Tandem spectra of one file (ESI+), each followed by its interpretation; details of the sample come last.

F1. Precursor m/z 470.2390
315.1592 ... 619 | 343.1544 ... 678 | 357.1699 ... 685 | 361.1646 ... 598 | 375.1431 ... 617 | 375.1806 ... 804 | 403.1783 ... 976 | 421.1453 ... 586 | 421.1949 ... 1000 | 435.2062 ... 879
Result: Composition C23H36NO9+; not identified further. RT = 470 s

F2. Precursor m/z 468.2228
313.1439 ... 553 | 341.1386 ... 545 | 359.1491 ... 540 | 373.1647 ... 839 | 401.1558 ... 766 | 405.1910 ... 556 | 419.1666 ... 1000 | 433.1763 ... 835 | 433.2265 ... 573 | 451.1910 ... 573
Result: Composition C23H34NO9+; not identified further. RT = 470 s.
Assigned peaks: m/z 405.1910 C22H29O7+ (CH5NO2 lost); m/z 373.1647 C21H25O6+ (C2H9NO3 lost); m/z 359.1491 C20H23O6+; m/z 341.1386 C20H21O5+

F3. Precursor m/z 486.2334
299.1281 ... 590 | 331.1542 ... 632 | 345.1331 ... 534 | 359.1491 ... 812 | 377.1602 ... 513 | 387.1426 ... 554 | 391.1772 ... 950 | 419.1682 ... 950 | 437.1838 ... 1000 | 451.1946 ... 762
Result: Ion C23H36NO10+, likely [M+NH4]+ of C23H32O10; structure open. RT = 471 s

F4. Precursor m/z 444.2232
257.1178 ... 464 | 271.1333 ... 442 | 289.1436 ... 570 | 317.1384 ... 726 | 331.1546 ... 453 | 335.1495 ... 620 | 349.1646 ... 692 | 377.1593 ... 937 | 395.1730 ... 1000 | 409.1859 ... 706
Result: Ion C21H34NO9+, likely [M+NH4]+ of C21H30O9; structure open. RT = 471 s.
Assigned peaks: m/z 409.1859 C21H29O8+ (H2O + NH3 lost); m/z 377.1593 C20H25O7+ (CH9NO2 lost); m/z 349.1646 C19H25O6+ (C2H9NO3 lost); m/z 335.1495 C18H23O6+; m/z 331.1546 C19H23O5+; m/z 317.1384 C18H21O5+

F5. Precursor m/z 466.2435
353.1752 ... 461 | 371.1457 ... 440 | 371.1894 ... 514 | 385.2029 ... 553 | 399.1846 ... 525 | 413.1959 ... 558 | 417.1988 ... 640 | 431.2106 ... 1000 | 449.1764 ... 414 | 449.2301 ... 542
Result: Ion C24H36NO8+, likely [M+NH4]+ of C24H32O8; structure open. RT = 471 s

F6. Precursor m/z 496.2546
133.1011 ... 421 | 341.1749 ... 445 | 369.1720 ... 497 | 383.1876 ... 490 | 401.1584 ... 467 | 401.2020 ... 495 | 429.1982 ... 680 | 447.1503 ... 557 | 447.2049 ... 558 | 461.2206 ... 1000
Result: Ion C25H38NO9+, likely [M+NH4]+ of C25H34O9; structure open. RT = 474 s

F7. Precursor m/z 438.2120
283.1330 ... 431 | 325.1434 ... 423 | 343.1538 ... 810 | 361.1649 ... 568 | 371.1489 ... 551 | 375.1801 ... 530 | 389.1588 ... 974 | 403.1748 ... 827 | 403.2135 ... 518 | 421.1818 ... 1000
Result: Ion C22H32NO8+, likely [M+NH4]+ of C22H28O8; structure open. RT = 475 s.
Assigned peaks: m/z 403.1748 C22H27O7+ (H2O + NH3 lost); m/z 389.1588 C21H25O7+ (CH7NO lost); m/z 375.1801 C21H27O6+ (CH5NO2 lost); m/z 371.1489 C21H23O6+ (CH9NO2 lost); m/z 361.1649 C20H25O6+ (C2H7NO2 lost); m/z 343.1538 C20H23O5+ (C2H9NO3 lost); m/z 325.1434 C20H21O4+

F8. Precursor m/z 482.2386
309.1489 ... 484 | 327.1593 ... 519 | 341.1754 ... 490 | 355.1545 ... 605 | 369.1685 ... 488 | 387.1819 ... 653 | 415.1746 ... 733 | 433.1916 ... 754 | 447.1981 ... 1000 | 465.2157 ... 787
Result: Ion C24H36NO9+, likely [M+NH4]+ of C24H32O9; structure open. RT = 476 s

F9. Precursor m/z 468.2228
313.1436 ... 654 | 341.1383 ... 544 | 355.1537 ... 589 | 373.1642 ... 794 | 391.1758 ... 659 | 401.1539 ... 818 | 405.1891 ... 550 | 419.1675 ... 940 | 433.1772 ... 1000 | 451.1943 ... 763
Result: Ion C23H34NO9+, likely [M+NH4]+ of C23H30O9; structure open. RT = 478 s.
Assigned peaks: m/z 391.1758 C21H27O7+ (C2H7NO2 lost); m/z 373.1642 C21H25O6+ (C2H9NO3 lost); m/z 355.1537 C21H23O5+; m/z 341.1383 C20H21O5+

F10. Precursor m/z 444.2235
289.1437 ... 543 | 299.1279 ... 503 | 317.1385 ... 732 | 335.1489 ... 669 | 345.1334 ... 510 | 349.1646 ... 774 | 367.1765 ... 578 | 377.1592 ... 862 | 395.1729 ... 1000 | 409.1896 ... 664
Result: Composition C21H34NO9+; not identified further. RT = 478 s.
Assigned peaks: m/z 377.1592 C20H25O7+ (CH9NO2 lost); m/z 367.1765 C19H27O7+ (C2H7NO2 lost); m/z 349.1646 C19H25O6+ (C2H9NO3 lost); m/z 345.1334 C19H21O6+ (C2H13NO3 lost); m/z 335.1489 C18H23O6+; m/z 317.1385 C18H21O5+; m/z 299.1279 C18H19O4+

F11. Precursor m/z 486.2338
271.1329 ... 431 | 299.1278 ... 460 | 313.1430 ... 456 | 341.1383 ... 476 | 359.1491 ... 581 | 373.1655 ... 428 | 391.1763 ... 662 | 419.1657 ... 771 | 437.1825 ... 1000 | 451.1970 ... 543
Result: Ion C23H36NO10+, likely [M+NH4]+ of C23H32O10; structure open. RT = 478 s

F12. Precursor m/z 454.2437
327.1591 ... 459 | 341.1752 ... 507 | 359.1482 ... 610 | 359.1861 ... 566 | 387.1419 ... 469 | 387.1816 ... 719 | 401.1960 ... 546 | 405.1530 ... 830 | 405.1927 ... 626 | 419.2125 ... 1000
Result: Composition C23H36NO8+; not identified further. RT = 479 s

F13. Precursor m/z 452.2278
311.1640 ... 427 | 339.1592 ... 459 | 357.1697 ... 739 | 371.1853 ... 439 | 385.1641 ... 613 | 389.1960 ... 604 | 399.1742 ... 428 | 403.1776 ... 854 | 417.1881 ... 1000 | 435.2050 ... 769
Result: Composition C23H34NO8+; not identified further. Likely class: Prenol lipids. RT = 479 s.
Assigned peaks: m/z 389.1960 C22H29O6+ (CH5NO2 lost); m/z 385.1641 C22H25O6+ (CH9NO2 lost); m/z 371.1853 C22H27O5+ (CH7NO3 lost); m/z 357.1697 C21H25O5+ (C2H9NO3 lost); m/z 339.1592 C21H23O4+; m/z 311.1640 C20H23O3+

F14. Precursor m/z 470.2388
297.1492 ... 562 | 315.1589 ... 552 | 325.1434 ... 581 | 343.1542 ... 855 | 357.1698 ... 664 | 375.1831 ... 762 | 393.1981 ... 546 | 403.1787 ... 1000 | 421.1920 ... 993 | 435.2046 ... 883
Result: Composition C23H36NO9+; not identified further. RT = 482 s

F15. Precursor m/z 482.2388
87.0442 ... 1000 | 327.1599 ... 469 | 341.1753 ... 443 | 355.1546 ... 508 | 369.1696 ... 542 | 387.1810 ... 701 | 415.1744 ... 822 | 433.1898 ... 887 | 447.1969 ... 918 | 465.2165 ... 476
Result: Ion C24H36NO9+, likely [M+NH4]+ of C24H32O9; structure open. This scan alone may not settle the call. RT = 485 s.
Assigned peaks: m/z 415.1744 C23H27O7+ (CH9NO2 lost); m/z 387.1810 C22H27O6+ (C2H9NO3 lost); m/z 369.1696 C22H25O5+; m/z 355.1546 C21H23O5+; m/z 341.1753 C21H25O4+; m/z 87.0442 C4H7O2+

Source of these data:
Source given for the study: Ocean Environmental Samples
MS platform: Q Exactive
Study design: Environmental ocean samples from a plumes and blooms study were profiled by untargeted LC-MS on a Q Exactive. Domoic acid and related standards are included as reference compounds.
Method: Q Exactive LC-MS
Title: 220420 PlumesBlooms EnvMetabOrbi
